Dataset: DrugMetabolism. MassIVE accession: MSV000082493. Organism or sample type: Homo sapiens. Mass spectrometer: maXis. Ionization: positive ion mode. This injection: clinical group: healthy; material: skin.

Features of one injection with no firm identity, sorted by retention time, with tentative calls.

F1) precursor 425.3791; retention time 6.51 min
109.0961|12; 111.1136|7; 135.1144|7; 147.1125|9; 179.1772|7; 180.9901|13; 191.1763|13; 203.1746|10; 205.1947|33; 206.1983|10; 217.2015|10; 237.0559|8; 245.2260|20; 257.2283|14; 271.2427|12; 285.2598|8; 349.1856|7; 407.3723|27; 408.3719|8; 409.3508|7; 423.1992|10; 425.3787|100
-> Tentative composition C30H49O+.

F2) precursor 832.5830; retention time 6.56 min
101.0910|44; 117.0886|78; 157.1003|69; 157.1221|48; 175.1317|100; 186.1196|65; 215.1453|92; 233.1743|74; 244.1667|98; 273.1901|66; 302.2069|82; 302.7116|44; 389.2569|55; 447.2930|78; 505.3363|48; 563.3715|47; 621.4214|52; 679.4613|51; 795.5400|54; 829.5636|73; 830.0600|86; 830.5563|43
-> A weak lead: PC 40:7, C48H82NO8P, [M+H]+. A better scan would help confirm this.
Peaks: 157.1003 C12H13+; 157.1221 C9H17O2+; 175.1317 C9H19O3+; 233.1743 C12H25O4+; 244.1667 C16H22NO+; 563.3715 C29H56O8P+; 621.4214 C36H62O6P+; 679.4613 C39H68O7P+

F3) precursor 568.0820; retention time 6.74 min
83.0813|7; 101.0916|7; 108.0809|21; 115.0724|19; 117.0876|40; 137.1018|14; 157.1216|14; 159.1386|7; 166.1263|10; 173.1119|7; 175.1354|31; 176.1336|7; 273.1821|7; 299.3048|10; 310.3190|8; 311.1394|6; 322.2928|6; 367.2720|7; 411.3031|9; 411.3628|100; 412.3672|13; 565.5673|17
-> Low-mass fragments fit 159.1386 C9H19O2+, 108.0809 C7H10N+. No formula scored well. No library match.

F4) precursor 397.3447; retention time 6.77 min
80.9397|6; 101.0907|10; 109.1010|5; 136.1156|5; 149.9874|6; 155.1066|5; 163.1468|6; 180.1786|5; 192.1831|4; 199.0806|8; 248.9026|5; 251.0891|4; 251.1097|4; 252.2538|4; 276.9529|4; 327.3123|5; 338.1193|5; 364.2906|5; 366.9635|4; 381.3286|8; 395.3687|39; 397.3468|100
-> Tentative composition C28H45O+. A better scan would help confirm this.

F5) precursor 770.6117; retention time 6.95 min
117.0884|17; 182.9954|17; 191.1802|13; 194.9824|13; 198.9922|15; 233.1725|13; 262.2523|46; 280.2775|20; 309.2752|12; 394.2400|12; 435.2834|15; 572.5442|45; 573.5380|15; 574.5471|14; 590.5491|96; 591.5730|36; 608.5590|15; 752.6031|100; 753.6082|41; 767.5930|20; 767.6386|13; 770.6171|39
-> Ion C44H84NO9+, likely [M+H]+ of C44H83NO9; structure open. Likely class: Sphingolipids.
Peaks: 191.1802 C14H23+; 233.1725 C12H25O4+; 262.2523 C18H32N+; 309.2752 C20H37O2+; 590.5491 C38H72NO3+; 591.5730 C39H75O3+; 608.5590 C38H74NO4+; 752.6031 C44H82NO8+ loss of H2O; 770.6171 C44H84NO9+ (precursor)

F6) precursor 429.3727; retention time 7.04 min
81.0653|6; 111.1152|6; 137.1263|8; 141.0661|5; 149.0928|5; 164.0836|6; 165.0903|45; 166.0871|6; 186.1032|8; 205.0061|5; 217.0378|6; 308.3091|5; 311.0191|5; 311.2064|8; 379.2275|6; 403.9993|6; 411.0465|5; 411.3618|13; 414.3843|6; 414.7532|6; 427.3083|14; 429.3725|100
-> Ion formula C29H49O2+; adduct and structure open.

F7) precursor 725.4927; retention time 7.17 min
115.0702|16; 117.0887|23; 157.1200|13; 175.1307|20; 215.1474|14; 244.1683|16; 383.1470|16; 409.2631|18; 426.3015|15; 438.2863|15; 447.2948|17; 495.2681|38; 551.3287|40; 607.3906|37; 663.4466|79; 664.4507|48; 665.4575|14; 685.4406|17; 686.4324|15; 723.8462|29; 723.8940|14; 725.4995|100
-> No formula scored well. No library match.

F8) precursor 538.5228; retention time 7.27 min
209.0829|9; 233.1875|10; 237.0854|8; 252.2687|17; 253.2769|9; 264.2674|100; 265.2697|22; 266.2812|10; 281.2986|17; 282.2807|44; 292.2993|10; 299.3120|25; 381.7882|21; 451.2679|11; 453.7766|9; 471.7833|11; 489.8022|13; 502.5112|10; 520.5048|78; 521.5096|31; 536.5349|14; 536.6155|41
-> Ion C34H68NO3+, likely [M+H]+ of C34H67NO3; structure open. Likely class: Sphingolipids.
Peaks: 233.1875 C16H25O+; 252.2687 C17H34N+; 264.2674 C18H34N+; 266.2812 C18H36N+; 282.2807 C18H36NO+; 292.2993 C20H38N+; 520.5048 C34H66NO2+ loss of H2O

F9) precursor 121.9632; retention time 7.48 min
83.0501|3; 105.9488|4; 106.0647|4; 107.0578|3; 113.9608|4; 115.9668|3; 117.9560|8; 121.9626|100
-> Reads as inorganic or metal-containing ion. A better scan would help confirm this.
